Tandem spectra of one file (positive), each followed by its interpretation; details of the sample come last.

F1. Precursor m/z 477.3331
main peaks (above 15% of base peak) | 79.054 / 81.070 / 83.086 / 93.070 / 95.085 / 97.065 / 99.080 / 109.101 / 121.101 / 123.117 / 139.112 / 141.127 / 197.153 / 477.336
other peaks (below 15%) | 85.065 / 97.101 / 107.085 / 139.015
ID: Low-mass fragments fit 141.127 C9H17O+, 139.112 C9H15O+, 123.117 C9H15+, 121.101 C9H13+, 109.101 C8H13+, 107.085 C8H11+, 99.080 C6H11O+, 97.101 C7H13+, 97.065 C6H9O+, 95.085 C7H11+, 93.070 C7H9+, 85.065 C5H9O+, 83.086 C6H11+, 81.070 C6H9+, 79.054 C6H7+. Candidate ion formulas, none certain: C25H50O6P+, score 0.48; C27H45N2O5+, score 0.19. Eluted at 6.6 min.

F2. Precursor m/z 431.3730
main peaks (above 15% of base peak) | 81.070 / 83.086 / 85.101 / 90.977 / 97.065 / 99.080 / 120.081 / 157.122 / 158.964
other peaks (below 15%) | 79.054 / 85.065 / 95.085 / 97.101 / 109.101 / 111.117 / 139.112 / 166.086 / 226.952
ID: Candidate ion formulas, none certain: C25H51O5+, score 0.89. The first would be C25H50O5 as [M+H]+. Assuming C25H51O5+: assigned ions: 157.122 C9H17O2+, 139.112 C9H15O+, 111.117 C8H15+, 109.101 C8H13+, 99.080 C6H11O+, 97.101 C7H13+, 97.065 C6H9O+, 95.085 C7H11+, 85.101 C6H13+, 85.065 C5H9O+, 83.086 C6H11+, 81.070 C6H9+, 79.054 C6H7+. Eluted at 6.7 min.

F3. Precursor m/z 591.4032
main peaks (above 15% of base peak) | 135.044 [C8H7O2+] / 161.096 [C11H13O+] / 163.075 [C10H11O2+] / 233.154 [C15H21O2+] / 441.336 [C29H45O3+]
other peaks (below 15%) | 121.065 [C8H9O+] / 175.112 [C12H15O+] / 177.055 [C10H9O3+] / 203.143 [C14H19O+] / 217.159 [C15H21O+] / 259.169 [C17H23O2+] / 259.206 [C18H27O+] / 273.185 [C18H25O2+] / 273.221 [C19H29O+] / 301.179 [C19H25O3+] / 367.263 [C25H35O2+] / 415.284 [C26H39O4+] / 423.326 [C29H43O2+]
ID: Best ion formula, uncertain: C38H55O5+. Estimated probability 0.70. Eluted at 7.0 min.
Possible structures for C38H54O5 [M+H]+ (probability): CC1(C)CCC2(C(=O)O)CCC3(C)C(=CCC4C5(C)CCC(OCc6ccccc6C(=O)O)C(C)(C)C5CCC43C)C2C1: 0.15; CCOc1cc(C(C)C(CCC(C)(C)Cc2ccccc2)C(=O)CC2(C(C)=O)CC(OCC)C2)cc(OCC)c1C1CC1: 0.12; CC1(C)CCC2(C(=O)O)CCC3(C)C(=CCC4C5(C)CCC(OCc6cccc(C(=O)O)c6)C(C)(C)C5CCC43C)C2C1: 0.04; CC1(C)CCC2(C(=O)O)CCC3(C)C(=CCC4C5(C)CCC(OCc6ccc(C(=O)O)cc6)C(C)(C)C5CCC43C)C2C1: 0.04; none of these: 0.65

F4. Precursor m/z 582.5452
main peaks (above 15% of base peak) | 266.284 [C18H36N+] / 284.294 [C18H38NO+] / 564.535 [C36H70NO3+ (H2O lost)]
other peaks (below 15%) | 81.070 [C6H9+] / 83.086 [C6H11+] / 95.086 [C7H11+] / 97.101 [C7H13+] / 109.101 [C8H13+] / 111.117 / 123.117 [C9H15+] / 141.127 [C9H17O+] / 254.284 [C17H36N+] / 280.263 / 298.273 / 299.258 / 302.305 [C18H40NO2+] / 546.525 [C36H68NO2+ (2 H2O lost)] / 582.547 [precursor]
ID: Tentatively the lipid Cer 36:1;O3 (C36H71NO4, [M+H]+). Estimated probability 0.53. Eluted at 7.8 min.

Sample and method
Source: Homo sapiens
Instrument: Q Exactive
Sample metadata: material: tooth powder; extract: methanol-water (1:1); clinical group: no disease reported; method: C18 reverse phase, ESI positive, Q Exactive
Study: phase2 1000 teeth
